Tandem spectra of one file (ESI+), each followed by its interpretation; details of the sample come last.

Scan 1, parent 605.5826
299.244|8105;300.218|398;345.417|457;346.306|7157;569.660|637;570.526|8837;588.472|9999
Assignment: Likely inorganic or metal-containing ion. A better scan would help confirm this. Retention 22.6 min.

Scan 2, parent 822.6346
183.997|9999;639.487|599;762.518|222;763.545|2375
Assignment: Ion formula probably C48H89NO7P+. A better scan would help confirm this. Much of the strong signal is not assigned to this ion. Retention 21.8 min.

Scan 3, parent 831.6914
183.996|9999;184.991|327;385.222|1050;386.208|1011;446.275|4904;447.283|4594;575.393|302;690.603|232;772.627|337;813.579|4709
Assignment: Ion formula probably C47H96N2O7P+. A better scan would help confirm this. Retention 22.7 min.

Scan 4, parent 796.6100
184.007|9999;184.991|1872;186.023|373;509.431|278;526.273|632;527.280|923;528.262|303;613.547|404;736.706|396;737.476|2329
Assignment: Ion formula probably C46H85NO7P+. The selected precursor is its M+2 isotope peak. Retention 21.4 min.

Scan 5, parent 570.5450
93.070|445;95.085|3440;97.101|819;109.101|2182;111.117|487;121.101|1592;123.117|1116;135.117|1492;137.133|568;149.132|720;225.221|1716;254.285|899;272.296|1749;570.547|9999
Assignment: Ion formula probably C35H72NO4+. A better scan would help confirm this. Retention 22.6 min.
Assigned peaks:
  570.547 = C35H72NO4+ precursor
  225.221 = C15H29O+
  149.132 = C11H17+
  137.133 = C10H17+
  135.117 = C10H15+
  123.117 = C9H15+
  121.101 = C9H13+
  111.117 = C8H15+
  109.101 = C8H13+
  97.101 = C7H13+
  95.085 = C7H11+
  93.070 = C7H9+

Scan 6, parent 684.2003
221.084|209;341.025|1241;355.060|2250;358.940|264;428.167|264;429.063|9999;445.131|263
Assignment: Likely siloxane background ion. A better scan would help confirm this. Retention 21.7 min.

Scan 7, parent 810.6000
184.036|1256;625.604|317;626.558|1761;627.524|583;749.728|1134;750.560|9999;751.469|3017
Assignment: Ion formula probably C46H85NO8P+. A better scan would help confirm this. Retention 21.0 min.

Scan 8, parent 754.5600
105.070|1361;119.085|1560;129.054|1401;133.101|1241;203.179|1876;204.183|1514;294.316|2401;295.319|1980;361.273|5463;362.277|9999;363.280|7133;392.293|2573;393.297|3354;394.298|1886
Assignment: Low-mass fragments fit 133.101 C10H13+, 129.054 C6H9O3+, 119.085 C9H11+, 105.070 C8H9+. No confident formula. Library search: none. Retention 21.8 min.

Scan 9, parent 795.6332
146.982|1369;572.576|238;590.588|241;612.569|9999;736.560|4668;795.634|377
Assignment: Ion C44H89N2NaO6P+, likely [M+Na]+ of C44H89N2O6P; structure open. Retention 22.7 min.
Assigned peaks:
  795.634 = C44H89N2NaO6P+ precursor
  736.560 = C41H80NNaO6P+ (loss of C3H9N)
  146.982 = C2H5NaO4P+

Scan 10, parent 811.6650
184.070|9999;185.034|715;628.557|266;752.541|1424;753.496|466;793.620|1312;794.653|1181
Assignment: Ion formula probably C47H92N2O6P+. Retention 22.1 min.

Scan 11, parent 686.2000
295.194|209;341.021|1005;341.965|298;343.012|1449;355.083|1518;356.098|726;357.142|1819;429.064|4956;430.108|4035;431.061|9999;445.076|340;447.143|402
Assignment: Likely siloxane background ion. A better scan would help confirm this. Retention 21.7 min.

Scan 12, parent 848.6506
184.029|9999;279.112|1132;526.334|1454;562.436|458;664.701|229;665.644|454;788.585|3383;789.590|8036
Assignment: Ion formula probably C50H91NO7P+. A better scan would help confirm this. Retention 22.7 min.

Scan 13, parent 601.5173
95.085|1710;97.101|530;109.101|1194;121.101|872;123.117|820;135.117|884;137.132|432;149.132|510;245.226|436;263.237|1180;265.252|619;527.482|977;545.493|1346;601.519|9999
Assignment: Ion formula probably C39H69O4+. Retention 22.4 min.
Assigned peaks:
  601.519 = C39H69O4+ precursor
  545.493 = C36H65O3+ (loss of C3H4O)
  527.482 = C36H63O2+ (loss of C3H6O2)
  265.252 = C18H33O+
  263.237 = C18H31O+
  245.226 = C18H29+
  149.132 = C11H17+
  137.132 = C10H17+
  135.117 = C10H15+
  123.117 = C9H15+
  121.101 = C9H13+
  109.101 = C8H13+
  97.101 = C7H13+
  95.085 = C7H11+

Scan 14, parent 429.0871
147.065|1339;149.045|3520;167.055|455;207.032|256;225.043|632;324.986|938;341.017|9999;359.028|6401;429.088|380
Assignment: Likely siloxane background ion. Retention 21.6 min.

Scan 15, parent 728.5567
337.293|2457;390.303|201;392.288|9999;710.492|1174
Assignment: Ion formula probably C41H79NO7P+. A better scan would help confirm this. Much of the strong signal is not assigned to this ion. Retention 22.0 min.

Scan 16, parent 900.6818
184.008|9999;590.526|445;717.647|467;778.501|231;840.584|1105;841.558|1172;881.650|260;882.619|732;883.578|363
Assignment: Ion formula probably C54H95NO7P+. A better scan would help confirm this. Retention 22.7 min.

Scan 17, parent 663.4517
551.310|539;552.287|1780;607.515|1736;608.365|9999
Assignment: Ion formula C42H64O4P+; adduct and structure open. A better scan would help confirm this. Much of the strong signal is not assigned to this ion. Retention 21.1 min.

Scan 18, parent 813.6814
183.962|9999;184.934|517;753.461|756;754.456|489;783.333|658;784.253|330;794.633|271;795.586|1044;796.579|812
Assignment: Ion formula C47H94N2O6P+; adduct and structure open. A better scan would help confirm this. Much of the strong signal is not assigned to this ion. Retention 22.8 min.

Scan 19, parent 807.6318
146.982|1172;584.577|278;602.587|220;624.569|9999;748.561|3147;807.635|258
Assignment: Tentatively the lipid SM 40:2;O2 (C45H89N2O6P, [M+Na]+). Retention 22.2 min.
Assigned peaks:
  807.635 = C45H89N2NaO6P+ precursor
  748.561 = C42H80NNaO6P+ (loss of C3H9N)
  146.982 = C2H5NaO4P+

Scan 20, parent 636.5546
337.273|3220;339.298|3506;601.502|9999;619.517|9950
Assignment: Ion formula probably C39H74NO5+. Retention 22.4 min.

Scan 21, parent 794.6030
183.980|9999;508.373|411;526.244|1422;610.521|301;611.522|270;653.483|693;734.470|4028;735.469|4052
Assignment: Likely the lipid PC 38:3 (C46H86NO8P, [M+H-H2O]+). Retention 21.6 min.
Assigned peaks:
  508.373 = C26H55NO6P+

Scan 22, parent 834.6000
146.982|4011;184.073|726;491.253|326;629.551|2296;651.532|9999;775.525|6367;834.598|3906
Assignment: Ion formula probably C46H86NNaO8P+. Likely class: Glycerophospholipids. Retention 21.3 min.
Assigned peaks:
  834.598 = C46H86NNaO8P+ precursor
  775.525 = C43H77NaO8P+ (loss of C3H9N)
  629.551 = C41H73O4+
  146.982 = C2H5NaO4P+

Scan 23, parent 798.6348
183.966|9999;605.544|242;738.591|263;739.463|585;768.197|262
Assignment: Ion formula probably C46H89NO7P+. A better scan would help confirm this. Retention 22.3 min.

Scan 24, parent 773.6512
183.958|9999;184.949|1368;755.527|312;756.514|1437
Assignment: Ion formula probably C44H90N2O6P+. Much of the strong signal is not assigned to this ion. Retention 22.8 min.

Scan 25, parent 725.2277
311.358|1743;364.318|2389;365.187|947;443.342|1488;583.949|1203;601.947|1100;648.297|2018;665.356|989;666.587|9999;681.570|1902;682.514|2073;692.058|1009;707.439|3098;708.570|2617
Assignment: Ion formula probably C33H41O18+. A better scan would help confirm this. Much of the strong signal is not assigned to this ion. Retention 21.6 min.

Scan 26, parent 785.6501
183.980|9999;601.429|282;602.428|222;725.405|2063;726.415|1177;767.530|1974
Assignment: Ion formula probably C45H90N2O6P+. A better scan would help confirm this. Retention 21.9 min.

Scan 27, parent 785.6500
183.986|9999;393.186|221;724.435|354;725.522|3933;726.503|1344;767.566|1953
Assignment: Ion formula probably C45H90N2O6P+. Retention 22.5 min.

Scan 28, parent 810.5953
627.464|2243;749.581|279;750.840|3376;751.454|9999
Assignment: Ion formula probably C44H86NNaO8P+. A better scan would help confirm this. Much of the strong signal is not assigned to this ion. Retention 22.0 min.

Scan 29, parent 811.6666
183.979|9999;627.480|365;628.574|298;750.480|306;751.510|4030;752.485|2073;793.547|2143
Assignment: Ion C47H92N2O6P+, likely [M+H]+ of C47H91N2O6P; structure open. Retention 22.5 min.

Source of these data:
Source: Homo sapiens
Mass spectrometer: LTQ Velos ETD
Sample metadata: clinical group: undiagnosed disease network participant (proband or relative); method: LC-MS/MS lipidomics positive mode; material: blood plasma
Study: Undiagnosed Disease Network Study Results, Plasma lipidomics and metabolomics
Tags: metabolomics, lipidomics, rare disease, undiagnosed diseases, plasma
